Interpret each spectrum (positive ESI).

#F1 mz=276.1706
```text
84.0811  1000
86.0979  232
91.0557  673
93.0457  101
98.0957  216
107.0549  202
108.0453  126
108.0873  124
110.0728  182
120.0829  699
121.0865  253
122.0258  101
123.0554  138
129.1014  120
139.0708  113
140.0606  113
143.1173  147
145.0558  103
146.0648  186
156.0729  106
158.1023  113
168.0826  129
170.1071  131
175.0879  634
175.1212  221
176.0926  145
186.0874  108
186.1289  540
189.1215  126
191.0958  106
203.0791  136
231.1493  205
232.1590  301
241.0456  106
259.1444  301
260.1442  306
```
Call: Ion C15H22N3O2+, likely [M+H]+ of C15H21N3O2; structure open. Retention time: 1.5 min.

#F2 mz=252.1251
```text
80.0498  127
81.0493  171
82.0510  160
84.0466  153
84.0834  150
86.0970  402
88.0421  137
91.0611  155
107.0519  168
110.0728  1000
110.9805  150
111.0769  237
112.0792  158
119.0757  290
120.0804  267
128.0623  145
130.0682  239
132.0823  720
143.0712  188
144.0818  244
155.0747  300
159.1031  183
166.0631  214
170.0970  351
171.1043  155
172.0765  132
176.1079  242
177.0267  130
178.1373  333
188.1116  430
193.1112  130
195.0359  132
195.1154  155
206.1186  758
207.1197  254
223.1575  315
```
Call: Mass differences fit CH2O2 to 206.1186. By mass alone: 120.0804 C8H10N+, 86.0970 C5H12N+, 80.0498 C5H6N+. Commonly read as 120.0804 (phenylalanine immonium), 86.0970 (leucine or isoleucine immonium), though other structures fit. Retention time: 1.4 min.

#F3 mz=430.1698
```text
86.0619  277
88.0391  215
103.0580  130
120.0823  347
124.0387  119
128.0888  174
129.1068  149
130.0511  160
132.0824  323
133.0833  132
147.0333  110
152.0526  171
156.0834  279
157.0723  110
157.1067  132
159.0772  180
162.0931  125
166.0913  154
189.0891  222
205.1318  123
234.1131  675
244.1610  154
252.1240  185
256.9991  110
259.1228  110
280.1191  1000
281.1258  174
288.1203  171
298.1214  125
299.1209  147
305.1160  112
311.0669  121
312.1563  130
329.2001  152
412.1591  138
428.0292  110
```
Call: Ion formula C19H28NO10+; adduct and structure open. A better scan would help confirm this. Retention time: 1.3 min.

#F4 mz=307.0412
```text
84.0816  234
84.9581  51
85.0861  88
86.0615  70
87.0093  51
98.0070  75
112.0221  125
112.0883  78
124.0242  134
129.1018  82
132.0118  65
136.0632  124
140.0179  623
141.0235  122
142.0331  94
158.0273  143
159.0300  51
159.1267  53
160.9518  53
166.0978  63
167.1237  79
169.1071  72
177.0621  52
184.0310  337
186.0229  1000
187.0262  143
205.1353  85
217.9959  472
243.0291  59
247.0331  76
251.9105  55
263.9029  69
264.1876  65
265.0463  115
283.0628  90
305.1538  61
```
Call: Best ion formula, uncertain: C10H15N2O5S2+. A better scan would help confirm this. Confidence 0.73. Retention time: 1.5 min.
Annotated peaks: 84.0816 C5H10N+; 112.0221 C5H6NS+; 129.1018 C6H13N2O+; 132.0118 C4H6NO2S+; 136.0632 C7H8N2O+•; 158.0273 C6H8NO2S+; 184.0310 C7H8N2O2S+•; 186.0229 C7H8NO3S+; 217.9959 C10H6N2S2+•

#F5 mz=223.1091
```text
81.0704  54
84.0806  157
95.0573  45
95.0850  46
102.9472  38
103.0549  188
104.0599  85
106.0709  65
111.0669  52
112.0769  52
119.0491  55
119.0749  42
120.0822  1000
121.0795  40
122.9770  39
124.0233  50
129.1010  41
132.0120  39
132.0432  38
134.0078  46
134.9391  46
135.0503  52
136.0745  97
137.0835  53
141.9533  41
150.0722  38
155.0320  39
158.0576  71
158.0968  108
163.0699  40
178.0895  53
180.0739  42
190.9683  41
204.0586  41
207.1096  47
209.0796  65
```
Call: Ion formula C11H15N2O3+; adduct and structure open. A better scan would help confirm this. Retention time: 1.4 min.

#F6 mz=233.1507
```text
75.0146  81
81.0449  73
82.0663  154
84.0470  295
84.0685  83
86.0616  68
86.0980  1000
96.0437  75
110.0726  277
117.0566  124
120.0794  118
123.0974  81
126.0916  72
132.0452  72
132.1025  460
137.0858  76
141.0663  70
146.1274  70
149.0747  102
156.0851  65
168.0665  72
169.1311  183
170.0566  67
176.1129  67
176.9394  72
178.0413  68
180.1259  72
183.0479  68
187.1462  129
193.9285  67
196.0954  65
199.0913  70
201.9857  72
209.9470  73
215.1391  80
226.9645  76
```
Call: Ion C10H21N2O4+, likely [M+H]+ of C10H20N2O4; structure open. Retention time: 1.3 min.

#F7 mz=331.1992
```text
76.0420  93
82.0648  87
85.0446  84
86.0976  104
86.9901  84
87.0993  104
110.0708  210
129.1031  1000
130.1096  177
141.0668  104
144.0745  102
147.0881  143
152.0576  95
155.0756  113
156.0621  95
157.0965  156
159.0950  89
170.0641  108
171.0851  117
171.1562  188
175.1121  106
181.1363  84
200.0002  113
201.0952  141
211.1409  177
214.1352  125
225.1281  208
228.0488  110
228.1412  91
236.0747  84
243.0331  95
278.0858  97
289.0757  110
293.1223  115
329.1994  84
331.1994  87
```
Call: Best ion formula, uncertain: C14H27N4O5+. A better scan would help confirm this. Confidence 0.64. Retention time: 1.5 min.
Annotated peaks: 82.0648 C5H8N+; 110.0708 C5H8N3+; 129.1031 C6H13N2O+; 147.0881 C4H11N4O2+; 157.0965 C7H13N2O2+; 175.1121 C12H15O+; 211.1409 C6H19N4O4+; 331.1994 C14H27N4O5+ precursor

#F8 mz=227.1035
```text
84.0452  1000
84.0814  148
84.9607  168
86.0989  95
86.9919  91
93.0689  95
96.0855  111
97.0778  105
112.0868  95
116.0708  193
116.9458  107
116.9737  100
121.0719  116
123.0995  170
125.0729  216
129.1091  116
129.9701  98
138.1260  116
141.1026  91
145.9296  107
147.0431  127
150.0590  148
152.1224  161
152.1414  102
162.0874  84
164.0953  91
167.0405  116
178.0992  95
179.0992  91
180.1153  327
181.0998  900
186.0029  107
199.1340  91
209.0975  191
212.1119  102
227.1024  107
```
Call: Best ion formula, uncertain: C10H15N2O4+. Retention time: 1.5 min.

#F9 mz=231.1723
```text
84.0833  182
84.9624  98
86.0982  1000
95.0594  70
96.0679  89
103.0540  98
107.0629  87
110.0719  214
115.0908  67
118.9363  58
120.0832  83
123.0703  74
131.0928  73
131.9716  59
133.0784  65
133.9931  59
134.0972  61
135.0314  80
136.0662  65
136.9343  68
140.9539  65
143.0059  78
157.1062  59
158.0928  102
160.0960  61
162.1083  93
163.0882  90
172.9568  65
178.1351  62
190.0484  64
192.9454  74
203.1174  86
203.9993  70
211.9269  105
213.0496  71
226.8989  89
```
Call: By mass alone: 103.0540 C8H7+. Retention time: 1.6 min.

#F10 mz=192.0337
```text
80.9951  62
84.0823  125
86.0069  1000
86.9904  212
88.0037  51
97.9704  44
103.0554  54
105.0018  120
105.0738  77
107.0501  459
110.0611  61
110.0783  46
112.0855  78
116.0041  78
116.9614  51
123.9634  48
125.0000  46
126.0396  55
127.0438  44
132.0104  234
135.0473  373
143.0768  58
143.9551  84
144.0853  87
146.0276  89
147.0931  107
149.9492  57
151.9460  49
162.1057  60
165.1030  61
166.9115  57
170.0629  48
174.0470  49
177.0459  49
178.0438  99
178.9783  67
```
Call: Best ion formula, uncertain: C6H10NO4S+. A better scan would help confirm this. Retention time: 1.5 min.

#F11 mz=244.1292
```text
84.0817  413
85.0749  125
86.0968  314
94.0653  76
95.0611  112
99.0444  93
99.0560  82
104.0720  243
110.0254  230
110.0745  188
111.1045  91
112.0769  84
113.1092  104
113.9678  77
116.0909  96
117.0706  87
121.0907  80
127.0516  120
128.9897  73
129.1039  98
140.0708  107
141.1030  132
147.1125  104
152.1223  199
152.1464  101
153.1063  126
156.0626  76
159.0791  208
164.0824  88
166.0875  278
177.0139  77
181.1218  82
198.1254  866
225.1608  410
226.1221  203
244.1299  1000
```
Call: Best ion formula, uncertain: C10H18N3O4+. A better scan would help confirm this. Retention time: 1.3 min.

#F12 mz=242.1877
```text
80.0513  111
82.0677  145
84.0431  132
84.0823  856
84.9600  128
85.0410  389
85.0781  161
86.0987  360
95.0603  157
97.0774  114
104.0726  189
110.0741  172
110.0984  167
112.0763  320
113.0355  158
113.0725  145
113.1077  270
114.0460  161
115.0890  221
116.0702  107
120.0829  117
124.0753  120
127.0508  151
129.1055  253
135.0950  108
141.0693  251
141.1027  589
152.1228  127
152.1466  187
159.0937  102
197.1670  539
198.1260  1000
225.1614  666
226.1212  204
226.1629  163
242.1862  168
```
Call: Best ion formula, uncertain: C12H24N3O2+. A better scan would help confirm this. Much of the strong signal is not assigned to this ion. Retention time: 1.3 min.

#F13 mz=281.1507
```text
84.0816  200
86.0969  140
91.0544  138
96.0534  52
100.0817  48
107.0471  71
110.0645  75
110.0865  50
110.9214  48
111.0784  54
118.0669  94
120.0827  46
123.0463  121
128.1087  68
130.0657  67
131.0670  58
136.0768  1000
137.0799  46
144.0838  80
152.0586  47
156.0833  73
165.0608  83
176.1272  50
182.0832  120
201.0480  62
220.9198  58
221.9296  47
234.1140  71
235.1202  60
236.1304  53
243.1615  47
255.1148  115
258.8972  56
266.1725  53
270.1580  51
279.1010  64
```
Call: Ion C14H21N2O4+, likely [M+H]+ of C14H20N2O4; structure open. Retention time: 1.5 min.

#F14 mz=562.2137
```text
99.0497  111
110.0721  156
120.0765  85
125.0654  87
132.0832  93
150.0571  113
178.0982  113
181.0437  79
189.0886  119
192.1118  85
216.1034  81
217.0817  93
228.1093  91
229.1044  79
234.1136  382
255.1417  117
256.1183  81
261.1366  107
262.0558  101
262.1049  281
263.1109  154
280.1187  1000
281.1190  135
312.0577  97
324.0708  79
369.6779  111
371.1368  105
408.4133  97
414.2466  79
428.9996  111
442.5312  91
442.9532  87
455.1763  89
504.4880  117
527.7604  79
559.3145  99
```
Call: Best ion formula, uncertain: C24H36NO14+. A better scan would help confirm this. Confidence 0.72. Retention time: 1.3 min.
Annotated peaks: 178.0982 C11H14O2+•; 234.1136 C13H16NO3+; 256.1183 C12H18NO5+; 261.1366 C15H19NO3+•; 262.0558 C9H12NO8+; 263.1109 C11H19O7+; 280.1187 C14H18NO5+; 312.0577 C9H14NO11+; 324.0708 C14H14NO8+; 455.1763 C18H31O13+

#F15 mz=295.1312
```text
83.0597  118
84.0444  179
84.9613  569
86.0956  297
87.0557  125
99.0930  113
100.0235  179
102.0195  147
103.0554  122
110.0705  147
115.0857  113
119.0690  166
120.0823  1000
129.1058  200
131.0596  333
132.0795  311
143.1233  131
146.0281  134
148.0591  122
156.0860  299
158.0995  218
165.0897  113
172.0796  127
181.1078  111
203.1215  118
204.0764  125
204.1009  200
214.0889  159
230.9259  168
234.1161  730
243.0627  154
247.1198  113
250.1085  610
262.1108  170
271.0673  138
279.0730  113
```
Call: Mass differences fit CH3NO to 250.1085. By mass alone: 131.0596 C8H7N2+, 115.0857 C5H11N2O+, 110.0705 C5H8N3+, 102.0195 C3H4NO3+, 87.0557 C3H7N2O+, 86.0956 C5H12N+, 84.0444 C4H6NO+, 83.0597 C4H7N2+. Commonly read as 86.0956 (leucine or isoleucine immonium), 84.0444 (glutamate or glutamine fragment), though other structures fit. Retention time: 1.3 min.

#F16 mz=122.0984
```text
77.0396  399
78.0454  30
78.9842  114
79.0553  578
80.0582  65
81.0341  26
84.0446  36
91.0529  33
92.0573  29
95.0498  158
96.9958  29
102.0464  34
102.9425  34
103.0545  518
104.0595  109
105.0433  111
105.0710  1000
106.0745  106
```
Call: Mass differences fit NH3 to 105.0710, C2H7N to 77.0396. Retention time: 1.4 min.

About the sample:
Mass spectrometer: maXis
Strain: Clostridium cadaveris CC44_001G
Time: 72 h anaerobic incubation
Extract: methanol
Run type: medium control
Method: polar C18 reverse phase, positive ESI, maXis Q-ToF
Medium: fecal culture medium with bile salts
Title: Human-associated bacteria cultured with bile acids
